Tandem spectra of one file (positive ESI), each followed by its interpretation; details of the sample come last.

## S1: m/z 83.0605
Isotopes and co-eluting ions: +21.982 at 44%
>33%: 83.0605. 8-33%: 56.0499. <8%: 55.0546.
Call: Ion C4H7N2+, likely [M+H]+ of C4H6N2; structure open. Retention time: 13.5 min. Energy setting: 30.
Ranked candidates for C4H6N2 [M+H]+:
- Fomepizole, Cc1cn[nH]c1 21%
- 4-methylimidazole, Cc1cnc[nH]1 5%
- N-methylpyrazole, Cn1cccn1 4%
- 5-methyl-1H-pyrazole, Cc1ccn[nH]1 3%
- 1-Methylimidazole, Cn1ccnc1 3%
- something else 64%
Peaks:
- 56.0499 C3H6N+ (loss of HCN)
- 83.0605 C4H7N2+ (precursor)

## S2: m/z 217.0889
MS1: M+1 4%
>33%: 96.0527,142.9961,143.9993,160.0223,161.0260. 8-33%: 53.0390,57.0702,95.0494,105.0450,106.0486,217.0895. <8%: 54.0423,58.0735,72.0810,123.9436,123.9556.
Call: Likely magnesium adduct ion: MgC4H16N3O4Na+. Retention time: 13.6 min. Energy setting: 30.

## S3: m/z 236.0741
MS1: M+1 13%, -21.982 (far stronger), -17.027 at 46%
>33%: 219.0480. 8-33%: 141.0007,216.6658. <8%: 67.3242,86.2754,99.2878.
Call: Diphenylsulfone, O=S(=O)(c1ccccc1)c1ccccc1; C12H10O2S, [M+NH4]+. No standard was run. Likely class: Benzene and substituted derivatives. Retention time: 13.6 min. Energy setting: 30.
Ranked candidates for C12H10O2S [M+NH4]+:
- Diphenylsulfone, O=S(=O)(c1ccccc1)c1ccccc1 95%
- something else 5%
Peaks:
- 141.0007 C6H5O2S+ (piece *S(=O)(=O)c1ccccc1)
- 219.0480 C12H11O2S+ (loss of NH3)

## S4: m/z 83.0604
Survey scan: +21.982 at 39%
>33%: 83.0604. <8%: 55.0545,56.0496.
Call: Ion C4H7N2+, likely [M+H]+ of C4H6N2; structure open. Retention time: 13.6 min. Energy setting: 30.
Ranked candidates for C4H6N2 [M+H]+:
- Fomepizole, Cc1cn[nH]c1 21%
- 4-methylimidazole, Cc1cnc[nH]1 5%
- N-methylpyrazole, Cn1cccn1 4%
- 5-methyl-1H-pyrazole, Cc1ccn[nH]1 3%
- 1-Methylimidazole, Cn1ccnc1 3%
- something else 64%
Peaks:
- 56.0496 C3H6N+ (loss of HCN)
- 83.0604 C4H7N2+ (precursor)

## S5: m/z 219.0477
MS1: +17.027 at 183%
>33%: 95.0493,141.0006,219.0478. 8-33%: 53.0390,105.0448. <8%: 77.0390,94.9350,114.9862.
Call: Likely Diphenylsulfone, O=S(=O)(c1ccccc1)c1ccccc1 (C12H10O2S, [M+H]+). Likely class: Benzene and substituted derivatives. Retention time: 13.6 min. Energy setting: 30.
Ranked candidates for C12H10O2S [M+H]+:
- Diphenylsulfone, O=S(=O)(c1ccccc1)c1ccccc1 90%
- something else 10%
Peaks:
- 53.0390 C4H5+
- 95.0493 C6H7O+
- 141.0006 C6H5O2S+ (piece *S(=O)(=O)c1ccccc1)
- 219.0478 C12H11O2S+ (precursor)

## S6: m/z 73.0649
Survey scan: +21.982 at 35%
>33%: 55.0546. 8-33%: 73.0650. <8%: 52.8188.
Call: The ion is C4H9O+. A better scan would help confirm this. Retention time: 13.6 min. Energy setting: 30.
Ranked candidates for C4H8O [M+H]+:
- 2-methylpropanal, CC(C)C=O 13%
- Butanone, CCC(C)=O 7%
- Butanal, CCCC=O 3%
- something else 77%
Peaks:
- 55.0546 C4H7+ (loss of H2O)
- 73.0650 C4H9O+ (precursor)

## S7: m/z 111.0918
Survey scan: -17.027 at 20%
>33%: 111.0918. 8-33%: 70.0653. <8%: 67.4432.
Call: The ion is C6H11N2+. A better scan would help confirm this. Retention time: 13.6 min. Energy setting: 30.
Peaks:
- 70.0653 C4H8N+ (loss of C2H3N)
- 111.0918 C6H11N2+ (precursor)

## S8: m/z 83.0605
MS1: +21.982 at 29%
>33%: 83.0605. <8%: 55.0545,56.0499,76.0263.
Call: Ion C4H7N2+, likely [M+H]+ of C4H6N2; structure open. Retention time: 13.7 min. Energy setting: 30.

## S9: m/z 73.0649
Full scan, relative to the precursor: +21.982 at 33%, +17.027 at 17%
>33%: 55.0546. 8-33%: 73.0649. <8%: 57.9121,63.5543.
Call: The ion is C4H9O+. A better scan would help confirm this. Retention time: 13.7 min. Energy setting: 30.
Ranked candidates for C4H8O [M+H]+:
- 2-methylpropanal, CC(C)C=O 13%
- Butanone, CCC(C)=O 7%
- Butanal, CCCC=O 4%
- something else 76%
Peaks:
- 55.0546 C4H7+ (loss of H2O)
- 73.0649 C4H9O+ (precursor)

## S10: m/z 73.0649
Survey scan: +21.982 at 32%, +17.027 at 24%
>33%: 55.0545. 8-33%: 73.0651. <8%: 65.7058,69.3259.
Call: The ion is C4H9O+. A better scan would help confirm this. Retention time: 13.7 min. Energy setting: 30.
Ranked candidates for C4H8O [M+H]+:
- 2-methylpropanal, CC(C)C=O 14%
- Butanone, CCC(C)=O 8%
- Butanal, CCCC=O 4%
- something else 74%
Peaks:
- 55.0545 C4H7+ (loss of H2O)
- 73.0651 C4H9O+ (precursor)

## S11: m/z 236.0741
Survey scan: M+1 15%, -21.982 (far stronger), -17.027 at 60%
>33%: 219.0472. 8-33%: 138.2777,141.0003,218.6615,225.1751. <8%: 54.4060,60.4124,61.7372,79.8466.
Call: The ion is C12H14NO2S+. Retention time: 13.7 min. Energy setting: 30.
Peaks:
- 141.0003 C6H5O2S+ (loss of C6H9N)
- 219.0472 C12H11O2S+ (loss of NH3)

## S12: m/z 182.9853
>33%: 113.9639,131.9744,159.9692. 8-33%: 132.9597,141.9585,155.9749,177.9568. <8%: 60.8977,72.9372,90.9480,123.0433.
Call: Likely inorganic or metal-containing ion. Retention time: 13.7 min. Energy setting: 30.

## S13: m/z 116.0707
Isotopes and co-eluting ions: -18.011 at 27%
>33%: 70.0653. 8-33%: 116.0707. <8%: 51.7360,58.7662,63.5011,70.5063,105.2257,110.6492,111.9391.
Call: Ion C5H10NO2+, likely [M+H]+ of C5H9NO2; structure open. Likely class: Carboxylic acids and derivatives. A better scan would help confirm this. Retention time: 13.8 min. Energy setting: 30.
Ranked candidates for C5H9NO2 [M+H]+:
- Proline, O=C(O)C1CCCN1 32%
- something else 68%
Peaks:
- 70.0653 C4H8N+ (loss of CH2O2)
- 116.0707 C5H10NO2+ (precursor)

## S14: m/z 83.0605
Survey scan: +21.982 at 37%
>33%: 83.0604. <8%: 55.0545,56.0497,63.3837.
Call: Ion C4H7N2+, likely [M+H]+ of C4H6N2; structure open. Retention time: 13.8 min. Energy setting: 30.

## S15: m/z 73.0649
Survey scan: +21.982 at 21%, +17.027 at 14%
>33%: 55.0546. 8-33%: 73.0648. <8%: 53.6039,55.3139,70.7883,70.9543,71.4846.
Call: The ion is C4H9O+. Retention time: 13.8 min. Energy setting: 30.
Ranked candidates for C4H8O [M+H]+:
- 2-methylpropanal, CC(C)C=O 14%
- Butanone, CCC(C)=O 8%
- Butanal, CCCC=O 4%
- something else 74%
Peaks:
- 55.0546 C4H7+ (loss of H2O)
- 73.0648 C4H9O+ (precursor)

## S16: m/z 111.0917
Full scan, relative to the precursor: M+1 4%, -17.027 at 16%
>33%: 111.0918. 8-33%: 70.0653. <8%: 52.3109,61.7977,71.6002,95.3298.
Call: The ion is C6H11N2+. A better scan would help confirm this. Retention time: 13.8 min. Energy setting: 30.
Peaks:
- 70.0653 C4H8N+ (loss of C2H3N)
- 111.0918 C6H11N2+ (precursor)

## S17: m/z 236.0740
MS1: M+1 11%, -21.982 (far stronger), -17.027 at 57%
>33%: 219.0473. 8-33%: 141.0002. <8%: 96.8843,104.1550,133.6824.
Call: Tentative composition C12H14NO2S+. Retention time: 13.8 min. Energy setting: 30.
Peaks:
- 141.0002 C6H5O2S+ (loss of C6H9N)
- 219.0473 C12H11O2S+ (loss of NH3)

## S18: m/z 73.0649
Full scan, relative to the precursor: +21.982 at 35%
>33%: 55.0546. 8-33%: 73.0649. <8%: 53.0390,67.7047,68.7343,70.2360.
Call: Ion C4H9O+, likely [M+H]+ of C4H8O; structure open. Retention time: 13.8 min. Energy setting: 30.
Ranked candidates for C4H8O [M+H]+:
- Butanone, CCC(C)=O 47%
- 2-methylpropanal, CC(C)C=O 11%
- something else 42%
Peaks:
- 55.0546 C4H7+ (loss of H2O)
- 73.0649 C4H9O+ (precursor)

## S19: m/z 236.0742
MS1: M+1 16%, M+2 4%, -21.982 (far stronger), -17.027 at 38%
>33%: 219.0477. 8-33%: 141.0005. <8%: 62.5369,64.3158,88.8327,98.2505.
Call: Diphenylsulfone, O=S(=O)(c1ccccc1)c1ccccc1; C12H10O2S, [M+NH4]+. No standard was run. Likely class: Benzene and substituted derivatives. Retention time: 13.9 min. Energy setting: 30.
Ranked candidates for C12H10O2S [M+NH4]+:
- Diphenylsulfone, O=S(=O)(c1ccccc1)c1ccccc1 95%
- something else 5%
Peaks:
- 141.0005 C6H5O2S+ (piece *S(=O)(=O)c1ccccc1)
- 219.0477 C12H11O2S+ (loss of NH3)

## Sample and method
Source: Arabidopsis thaliana
MS platform: Thermo Q Exactive HF hybrid Orbitrap
Method: HILIC amide, positive mode
Material: plant tissue
Dataset: Arabidopsis Nit1 knockout metabolomics
